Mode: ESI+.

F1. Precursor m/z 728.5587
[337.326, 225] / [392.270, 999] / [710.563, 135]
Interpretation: Ion formula probably C41H79NO7P+. Likely class: Glycerophospholipids. Confidence 0.82. Observed at 22.1 min.

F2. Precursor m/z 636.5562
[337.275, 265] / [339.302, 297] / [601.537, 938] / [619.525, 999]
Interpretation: Ion formula probably C39H74NO5+. Observed at 22.5 min.

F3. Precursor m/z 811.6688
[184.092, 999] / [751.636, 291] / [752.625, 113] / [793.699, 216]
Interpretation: Ion formula probably C47H92N2O6P+. This scan alone may not settle the call. Much of the strong signal is not assigned to this ion. Observed at 22.5 min.

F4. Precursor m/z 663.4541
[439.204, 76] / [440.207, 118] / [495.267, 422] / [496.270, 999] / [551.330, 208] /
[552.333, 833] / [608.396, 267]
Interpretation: [M+H]+ of C42H63O4P, probably Tris(2,4-di-tert-butylphenyl)phosphate, CC(C)(C)c1ccc(OP(=O)(Oc2ccc(C(C)(C)C)cc2C(C)(C)C)Oc2ccc(C(C)(C)C)cc2C(C)(C)C)c(C(C)(C)C)c1. Observed at 21.1 min.

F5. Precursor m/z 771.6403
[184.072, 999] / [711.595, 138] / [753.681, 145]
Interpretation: Ion formula probably C44H88N2O6P+. This scan alone may not settle the call. Observed at 21.5 min.

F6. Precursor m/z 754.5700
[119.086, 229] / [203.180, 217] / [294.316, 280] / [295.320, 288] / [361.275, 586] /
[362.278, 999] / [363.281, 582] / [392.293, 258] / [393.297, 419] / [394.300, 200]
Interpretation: Fragments with one fitting formula: 119.086 C9H11+. No formula scored well. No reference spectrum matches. Observed at 21.8 min.

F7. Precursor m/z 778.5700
[385.272, 169] / [386.283, 257] / [387.271, 163] <C28H35O+> / [389.353, 372] / [390.288, 999] /
[392.303, 876] / [393.278, 768] / [394.275, 287] <C26H36NO2+> / [759.622, 175] / [760.611, 404]
Interpretation: Ion formula probably C45H81NO7P+. This scan alone may not settle the call. Confidence 0.80. Observed at 21.6 min.

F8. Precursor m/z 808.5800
[146.982, 539] <C2H5NaO4P+> / [184.074, 159] / [603.536, 289] / [625.518, 999] / [749.511, 647] <C41H75NaO8P+ (loss of C3H9N)> /
[808.585, 418] <C44H84NNaO8P+ precursor>
Interpretation: Ion formula probably C44H84NNaO8P+. Confidence 0.64. Observed at 21.1 min.

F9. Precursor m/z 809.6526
[184.084, 999] <C8H12N2O3+•> / [185.132, 53] <C14H17+> / [626.610, 86] / [749.793, 79] / [750.638, 719] <C45H87N2O4P+•> /
[751.615, 280] <C44H84N2O5P+ (loss of C3H6O)> / [791.795, 77] / [792.787, 94]
Interpretation: Probably SM 42:4;O2, C47H89N2O6P, as [M+H]+. This scan alone may not settle the call. Confidence 0.76. Observed at 21.1 min.

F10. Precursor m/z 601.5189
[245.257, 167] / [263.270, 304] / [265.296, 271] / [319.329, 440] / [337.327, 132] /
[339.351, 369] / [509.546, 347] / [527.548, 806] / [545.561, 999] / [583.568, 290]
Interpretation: Ion formula probably C39H69O4+. Observed at 22.5 min.

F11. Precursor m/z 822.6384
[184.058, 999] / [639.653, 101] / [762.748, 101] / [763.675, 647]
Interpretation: Ion formula probably C48H89NO7P+. This scan alone may not settle the call. Observed at 21.7 min.

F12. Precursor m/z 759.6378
[184.050, 999] / [741.624, 171] <C43H86N2O5P+ (loss of H2O)>
Interpretation: Ion formula probably C43H88N2O6P+. Confidence 0.51. Observed at 22.3 min.

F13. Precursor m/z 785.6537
[184.050, 999] / [724.763, 78] / [725.634, 644] <C43H86N2O4P+ (loss of C2H4O2)> / [726.613, 223] / [767.664, 180]
Interpretation: Probably SM 40:2;O2, C45H89N2O6P, as [M+H]+. Confidence 0.72. Observed at 22.5 min.

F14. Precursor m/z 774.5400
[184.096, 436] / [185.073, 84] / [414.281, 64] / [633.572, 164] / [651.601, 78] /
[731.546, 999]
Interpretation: Ion formula probably C43H78NNaO7P+. This scan alone may not settle the call. Much of the strong signal is not assigned to this ion. Observed at 21.9 min.

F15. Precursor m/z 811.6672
[184.120, 999] / [184.997, 61] / [751.675, 50] / [752.642, 269] / [753.620, 71] <C45H86O6P+ (loss of C2H6N2)> /
[793.795, 151] / [794.773, 90]
Interpretation: Probably SM 42:3;O2, C47H91N2O6P, as [M+H]+. This scan alone may not settle the call. Confidence 0.73. Observed at 22.1 min.

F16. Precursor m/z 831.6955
[184.061, 999] <C8H10NO4+> / [813.766, 95]
Interpretation: Ion C47H96N2O7P+, likely [M+H]+ of C47H95N2O7P; structure open. This scan alone may not settle the call. Confidence 0.78. Observed at 22.5 min.

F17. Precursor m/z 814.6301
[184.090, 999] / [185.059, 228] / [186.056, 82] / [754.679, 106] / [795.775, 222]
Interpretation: Ion formula probably C46H89NO8P+. This scan alone may not settle the call. Observed at 22.1 min.

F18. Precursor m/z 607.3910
[439.204, 240] <C26H32O4P+> / [495.267, 999] <C30H40O4P+> / [551.330, 271] <C34H48O4P+ (loss of C4H8)>
Interpretation: Ion C38H56O4P+, likely [M+H]+ of C38H55O4P; structure open. Confidence 0.88. Observed at 21.1 min.
Ranked candidates for C38H55O4P [M+H]+: CC(C)(C)c1ccc(OP(=O)(Oc2ccc(C(C)(C)C)cc2C(C)(C)C)Oc2ccc(C(C)(C)C)cc2C(C)(C)C)cc1 (in silico) 0.16; (2-tert-butylphenyl) bis(2,4-ditert-butylphenyl) phosphate, CC(C)(C)c1ccc(OP(=O)(Oc2ccccc2C(C)(C)C)Oc2ccc(C(C)(C)C)cc2C(C)(C)C)c(C(C)(C)C)c1 0.04; not listed 0.80

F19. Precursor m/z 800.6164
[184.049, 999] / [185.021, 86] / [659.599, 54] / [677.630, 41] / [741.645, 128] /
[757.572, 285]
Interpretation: Ion formula probably C45H87NO8P+. Observed at 21.8 min.

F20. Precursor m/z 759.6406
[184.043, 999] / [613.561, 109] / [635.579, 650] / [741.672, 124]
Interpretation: Ion formula probably C43H88N2O6P+. This scan alone may not settle the call. Observed at 21.8 min.

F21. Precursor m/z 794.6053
[184.097, 999] <C9H14NO3+> / [526.347, 116] / [734.606, 117] / [735.599, 55]
Interpretation: Tentatively the lipid PC 38:3 (C46H86NO8P, [M+H-H2O]+). Confidence 0.61. Observed at 21.4 min.

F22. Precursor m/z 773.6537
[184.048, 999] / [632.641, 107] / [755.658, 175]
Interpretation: Ion formula probably C44H90N2O6P+. This scan alone may not settle the call. Observed at 22.4 min.

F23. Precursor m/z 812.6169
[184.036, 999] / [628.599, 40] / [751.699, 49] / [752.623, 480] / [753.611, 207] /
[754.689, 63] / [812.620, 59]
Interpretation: Ion formula C46H87NO8P+; adduct and structure open. This scan alone may not settle the call. Observed at 21.9 min.

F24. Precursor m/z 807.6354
[146.982, 108] <C2H5NaO4P+> / [624.570, 999] / [748.564, 383] <C42H80NNaO6P+ (loss of C3H9N)>
Interpretation: Tentatively the lipid SM 40:2;O2 (C45H89N2O6P, [M+Na]+). Confidence 0.51. Observed at 22.3 min.

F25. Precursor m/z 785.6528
[184.051, 999] <C12H8O2+•> / [725.535, 250] / [726.535, 163] / [767.684, 175]
Interpretation: Probably SM 40:2;O2, C45H89N2O6P, as [M+H]+. Confidence 0.79. Observed at 21.9 min.

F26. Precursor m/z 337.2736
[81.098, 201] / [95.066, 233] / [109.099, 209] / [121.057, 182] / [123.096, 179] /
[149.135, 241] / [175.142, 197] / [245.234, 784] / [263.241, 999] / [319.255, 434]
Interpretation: Ion formula probably C21H37O3+. Much of the strong signal is not assigned to this ion. Observed at 22.5 min.

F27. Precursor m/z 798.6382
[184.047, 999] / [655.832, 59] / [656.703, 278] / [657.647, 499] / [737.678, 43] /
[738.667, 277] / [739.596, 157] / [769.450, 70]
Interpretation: Ion formula probably C46H89NO7P+. This scan alone may not settle the call. Observed at 22.4 min.

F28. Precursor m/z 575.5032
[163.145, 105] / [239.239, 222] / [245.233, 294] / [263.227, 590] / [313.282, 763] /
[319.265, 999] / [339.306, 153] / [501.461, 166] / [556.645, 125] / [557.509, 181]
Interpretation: Ion formula probably C37H67O4+. Observed at 22.4 min.

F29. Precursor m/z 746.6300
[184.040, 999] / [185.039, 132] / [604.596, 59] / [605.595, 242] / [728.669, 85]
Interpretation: Ion formula probably C42H86N2O6P+. What was isolated is the M+1 isotope of that ion. Observed at 21.3 min.

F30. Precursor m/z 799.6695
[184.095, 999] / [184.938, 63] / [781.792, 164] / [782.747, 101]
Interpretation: Ion formula probably C46H92N2O6P+. This scan alone may not settle the call. Observed at 22.5 min.

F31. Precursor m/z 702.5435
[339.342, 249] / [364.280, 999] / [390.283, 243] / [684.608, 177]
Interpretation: Ion formula probably C39H77NO7P+. This scan alone may not settle the call. Observed at 21.7 min.

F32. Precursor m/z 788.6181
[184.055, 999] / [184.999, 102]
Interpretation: Ion formula probably C44H87NO8P+. Much of the strong signal is not assigned to this ion. Observed at 22.4 min.

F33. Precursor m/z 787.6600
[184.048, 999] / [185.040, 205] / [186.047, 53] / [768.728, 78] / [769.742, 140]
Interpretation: Ion formula probably C45H90N2O6P+. What was isolated is the M+2 isotope of that ion. Observed at 22.3 min.

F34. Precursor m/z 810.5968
[146.982, 999] <C2H5NaO4P+> / [184.074, 266] / [467.255, 58] <C23H41NaO6P+> / [605.552, 485] <C39H73O4+> / [606.556, 95] /
[627.533, 745] / [628.538, 164] / [751.526, 251] <C41H77NaO8P+ (loss of C3H9N)> / [752.531, 57] / [810.601, 100] <C44H86NNaO8P+ precursor>
Interpretation: Ion formula C44H86NNaO8P+; adduct and structure open. This scan alone may not settle the call. Confidence 0.90. Observed at 22.0 min.

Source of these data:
Organism: Homo sapiens
Acquired on: LTQ Velos ETD
Study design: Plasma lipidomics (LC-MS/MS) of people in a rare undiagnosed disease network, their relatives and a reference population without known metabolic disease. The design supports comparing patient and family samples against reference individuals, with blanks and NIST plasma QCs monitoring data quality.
Method: LC-MS/MS lipidomics positive mode
Clinical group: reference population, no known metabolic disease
Material: blood plasma
Dataset: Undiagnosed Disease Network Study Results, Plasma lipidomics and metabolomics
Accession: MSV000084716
